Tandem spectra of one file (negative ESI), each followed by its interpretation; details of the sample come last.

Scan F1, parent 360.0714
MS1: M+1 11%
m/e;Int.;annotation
78.9594;100;O3P-
134.0489;41;
107.0378;23;
360.0720;10;C11H15N5O7P- precursor
92.0259;8;C4H2N3-
152.9966;8;
54.9591;6;
94.0085;5;
Assignment: Tentatively COP(=O)(O)OCC1OC(n2cnc3c(N)ncnc32)C(O)C1O (C11H16N5O7P, [M-H]-). Likely class: Purine nucleotides. RT = 612 s Collision energy 53.
Chance of each structure for C11H16N5O7P [M-H]-: COP(=O)(O)OCC1OC(n2cnc3c(N)ncnc32)C(O)C1O 0.67; COP(=O)(O)OC1C(CO)OC(n2cnc3c(N)ncnc32)C1O 0.07; 2'-O-methyladenosine 5'-monophosphate, COC1C(O)C(COP(=O)(O)O)OC1n1cnc2c(N)ncnc21 0.03; none of these 0.23

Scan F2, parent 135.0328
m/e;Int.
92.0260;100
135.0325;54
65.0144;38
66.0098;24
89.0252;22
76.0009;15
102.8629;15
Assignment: Precursor loses HNCO to 92.0260. Formula: undetermined. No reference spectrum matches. The spectrum may be mixed. RT = 612 s Collision energy 53.

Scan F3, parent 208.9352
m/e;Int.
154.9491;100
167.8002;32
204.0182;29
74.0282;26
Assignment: Reads as inorganic or metal-containing ion. This scan alone may not settle the call. RT = 615 s Collision energy 53.

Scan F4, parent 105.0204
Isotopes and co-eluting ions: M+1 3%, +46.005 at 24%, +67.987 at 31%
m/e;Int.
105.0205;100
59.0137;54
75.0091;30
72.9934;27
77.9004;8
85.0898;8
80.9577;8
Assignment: Precursor loses CH2O to 75.0091, CH4O to 72.9934. Formula: undetermined. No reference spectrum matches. RT = 615 s Collision energy 53.

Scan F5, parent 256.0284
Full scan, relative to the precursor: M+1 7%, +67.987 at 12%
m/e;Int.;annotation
80.9655;100;HO3S- loss of C10H9NO2
144.0470;17;
131.0389;16;
91.9928;13;
134.9254;10;
174.0582;9;
79.9578;9;
53.0041;8;C3HO-
Assignment: Tentatively 1-hydroxy-2-(5-hydroxy-1H-indol-3-yl)ethanesulfonic acid, O=S(=O)(O)C(O)Cc1c[nH]c2ccc(O)cc12 (C10H11NO5S, [M-H]-). Likely class: Indoles and derivatives. RT = 615 s Collision energy 53.
Chance of each structure for C10H11NO5S [M-H]-: 1-hydroxy-2-(5-hydroxy-1H-indol-3-yl)ethanesulfonic acid, O=S(=O)(O)C(O)Cc1c[nH]c2ccc(O)cc12 0.52; none of these 0.48

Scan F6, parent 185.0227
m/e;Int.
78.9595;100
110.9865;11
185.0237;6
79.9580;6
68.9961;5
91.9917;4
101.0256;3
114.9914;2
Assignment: Reads as inorganic or metal-containing ion. RT = 618 s Collision energy 53.

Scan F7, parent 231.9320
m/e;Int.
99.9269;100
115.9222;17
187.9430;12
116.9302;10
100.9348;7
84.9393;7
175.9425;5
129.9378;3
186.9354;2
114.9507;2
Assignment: Reads as inorganic or metal-containing ion. RT = 621 s Collision energy 53.

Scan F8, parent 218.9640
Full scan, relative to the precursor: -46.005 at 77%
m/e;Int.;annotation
154.9487;100;C2H3O4S2- loss of CH2O2 + H2O
76.9703;20;CHO2S- loss of C2H6O5S
172.9589;16;C2H5O5S2- loss of CH2O2
94.9812;4;CH3O3S- loss of C2H4O4S
68.9959;4;
91.9887;2;
57.9805;2;
106.9964;2;
80.0917;2;
Assignment: Ion formula probably C3H7O7S2-. RT = 621 s Collision energy 53.

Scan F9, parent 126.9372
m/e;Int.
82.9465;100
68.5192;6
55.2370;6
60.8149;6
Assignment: Reads as inorganic or metal-containing ion. This scan alone may not settle the call. RT = 621 s Collision energy 53.

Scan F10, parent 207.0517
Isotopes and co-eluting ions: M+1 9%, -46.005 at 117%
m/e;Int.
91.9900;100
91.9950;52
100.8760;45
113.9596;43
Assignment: Ion formula probably C7H11O7-. This scan alone may not settle the call. Much of the strong signal is not assigned to this ion. RT = 622 s Collision energy 53.

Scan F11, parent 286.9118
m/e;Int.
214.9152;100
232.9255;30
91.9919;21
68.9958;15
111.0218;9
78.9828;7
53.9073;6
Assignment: Reads as inorganic or metal-containing ion. The spectrum may be mixed. RT = 622 s Collision energy 53.

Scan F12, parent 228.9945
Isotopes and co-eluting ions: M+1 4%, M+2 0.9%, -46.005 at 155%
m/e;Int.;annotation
68.9958;100;CF3- loss of C3H3F3O4
112.9871;29;
182.9896;7;C3HF6O2- loss of CH2O2
Assignment: Ion formula probably C4H3F6O4-. RT = 624 s Collision energy 53.

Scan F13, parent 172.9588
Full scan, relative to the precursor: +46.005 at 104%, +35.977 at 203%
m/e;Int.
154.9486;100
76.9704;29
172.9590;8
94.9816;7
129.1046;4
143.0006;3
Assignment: Reads as inorganic or metal-containing ion. RT = 625 s Collision energy 53.

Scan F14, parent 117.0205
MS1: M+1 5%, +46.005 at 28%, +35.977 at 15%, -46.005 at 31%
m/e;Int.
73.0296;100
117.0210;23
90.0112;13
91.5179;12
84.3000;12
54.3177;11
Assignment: Ion formula probably C5HN4-. This ion alone may not settle the call. RT = 625 s Collision energy 53.

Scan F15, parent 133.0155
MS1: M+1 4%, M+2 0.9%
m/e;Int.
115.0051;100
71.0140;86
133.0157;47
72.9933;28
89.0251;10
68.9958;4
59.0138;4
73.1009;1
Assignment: Ion formula probably C5HN4O-. This scan alone may not settle the call. RT = 627 s Collision energy 53.

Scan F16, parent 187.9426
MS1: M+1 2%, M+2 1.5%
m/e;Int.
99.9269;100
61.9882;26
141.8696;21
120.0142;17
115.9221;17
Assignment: Reads as inorganic or metal-containing ion. RT = 628 s Collision energy 53.

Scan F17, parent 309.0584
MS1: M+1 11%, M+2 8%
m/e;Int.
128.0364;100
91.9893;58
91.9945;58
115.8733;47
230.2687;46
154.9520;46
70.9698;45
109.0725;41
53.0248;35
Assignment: Ion formula C10H17N2O5S2-; adduct and structure open. This scan alone may not settle the call. RT = 628 s Collision energy 53.

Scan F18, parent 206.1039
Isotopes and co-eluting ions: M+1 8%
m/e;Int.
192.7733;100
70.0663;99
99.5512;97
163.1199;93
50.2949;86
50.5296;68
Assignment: Ion formula probably C8H16NO5-. This scan alone may not settle the call. Much of the strong signal is not assigned to this ion. RT = 631 s Collision energy 53.

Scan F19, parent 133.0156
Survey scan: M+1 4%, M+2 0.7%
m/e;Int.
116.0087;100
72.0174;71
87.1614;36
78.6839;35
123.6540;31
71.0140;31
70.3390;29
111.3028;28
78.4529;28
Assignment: Ion formula probably C5HN4O-. This scan alone may not settle the call. Much of the strong signal is not assigned to this ion. RT = 631 s Collision energy 53.

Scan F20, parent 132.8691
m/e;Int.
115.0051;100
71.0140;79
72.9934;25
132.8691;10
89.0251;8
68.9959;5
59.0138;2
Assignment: Formula: undetermined. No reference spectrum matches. The spectrum may be mixed. RT = 631 s Collision energy 53.

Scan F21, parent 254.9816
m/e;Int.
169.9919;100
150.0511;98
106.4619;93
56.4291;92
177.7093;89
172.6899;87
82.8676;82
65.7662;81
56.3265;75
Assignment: Ion formula probably C6H7O9S-. This scan alone may not settle the call. Much of the strong signal is not assigned to this ion. RT = 634 s Collision energy 53.

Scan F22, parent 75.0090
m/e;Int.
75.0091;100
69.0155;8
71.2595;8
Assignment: Ion formula probably C2H3O3-. This scan alone may not settle the call. RT = 634 s Collision energy 53.

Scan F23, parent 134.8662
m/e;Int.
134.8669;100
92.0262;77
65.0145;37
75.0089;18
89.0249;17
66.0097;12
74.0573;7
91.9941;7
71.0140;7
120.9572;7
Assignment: Formula: undetermined. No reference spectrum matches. The spectrum may be mixed. RT = 635 s Collision energy 53.

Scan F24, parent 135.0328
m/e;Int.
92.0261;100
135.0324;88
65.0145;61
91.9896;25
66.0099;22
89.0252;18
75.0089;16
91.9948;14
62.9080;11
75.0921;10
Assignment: Precursor loses HNCO to 92.0261. Formula: undetermined. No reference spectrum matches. The spectrum may be mixed. RT = 637 s Collision energy 53.

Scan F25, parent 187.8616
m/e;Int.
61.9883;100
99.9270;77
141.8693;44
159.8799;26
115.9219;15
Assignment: Reads as inorganic or metal-containing ion. The spectrum may be mixed. RT = 641 s Collision energy 53.

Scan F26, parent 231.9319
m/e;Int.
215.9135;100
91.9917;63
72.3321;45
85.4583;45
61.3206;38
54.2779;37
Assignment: Reads as inorganic or metal-containing ion. This scan alone may not settle the call. RT = 641 s Collision energy 53.

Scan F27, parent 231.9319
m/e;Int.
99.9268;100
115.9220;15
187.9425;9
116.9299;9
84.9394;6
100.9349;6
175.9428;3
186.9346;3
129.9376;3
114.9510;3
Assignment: Reads as inorganic or metal-containing ion. RT = 643 s Collision energy 53.

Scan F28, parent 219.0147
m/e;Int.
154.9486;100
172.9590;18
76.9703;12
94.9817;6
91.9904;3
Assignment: Reads as inorganic or metal-containing ion. The spectrum may be mixed. RT = 644 s Collision energy 53.

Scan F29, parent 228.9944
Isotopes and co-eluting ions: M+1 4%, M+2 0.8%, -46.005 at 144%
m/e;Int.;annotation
68.9958;100;CF3- loss of C3H3F3O4
112.9871;26;
182.9895;7;C3HF6O2- loss of CH2O2
Assignment: Ion formula probably C4H3F6O4-. RT = 647 s Collision energy 53.

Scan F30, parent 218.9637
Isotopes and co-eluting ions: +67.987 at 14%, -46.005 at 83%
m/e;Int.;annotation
154.9486;100;C2H3O4S2- loss of CH2O2 + H2O
172.9588;15;C2H5O5S2- loss of CH2O2
76.9702;14;CHO2S- loss of C2H6O5S
91.9929;3;
94.9817;3;
87.0315;3;
Assignment: Ion formula probably C3H7O7S2-. RT = 647 s Collision energy 53.

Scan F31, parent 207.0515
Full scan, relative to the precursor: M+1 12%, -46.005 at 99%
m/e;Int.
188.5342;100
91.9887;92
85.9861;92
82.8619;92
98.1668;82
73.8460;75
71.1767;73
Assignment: Ion formula probably C7H11O7-. This scan alone may not settle the call. Much of the strong signal is not assigned to this ion. RT = 647 s Collision energy 53.

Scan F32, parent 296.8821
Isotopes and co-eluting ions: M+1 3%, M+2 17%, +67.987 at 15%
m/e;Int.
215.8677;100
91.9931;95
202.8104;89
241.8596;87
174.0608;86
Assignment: Reads as inorganic or metal-containing ion. RT = 650 s Collision energy 53.

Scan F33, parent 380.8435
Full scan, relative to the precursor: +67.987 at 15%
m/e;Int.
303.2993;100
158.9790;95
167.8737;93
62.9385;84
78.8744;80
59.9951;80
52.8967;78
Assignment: Reads as inorganic or metal-containing ion. RT = 650 s Collision energy 53.

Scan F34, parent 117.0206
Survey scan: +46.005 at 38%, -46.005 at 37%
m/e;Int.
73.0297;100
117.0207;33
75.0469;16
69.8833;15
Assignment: Ion formula probably C5HN4-. This ion alone may not settle the call. RT = 651 s Collision energy 53.

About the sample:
MS platform: Thermo Q Exactive Orbitrap
Run type: pooled QC
Run details: treatment group: Quality Control; sample source: Quality Control; chromatography: HILIC; Merck SeQuant ZIC-HILIC (150 x 2.1 mm, 5 µm)
Project: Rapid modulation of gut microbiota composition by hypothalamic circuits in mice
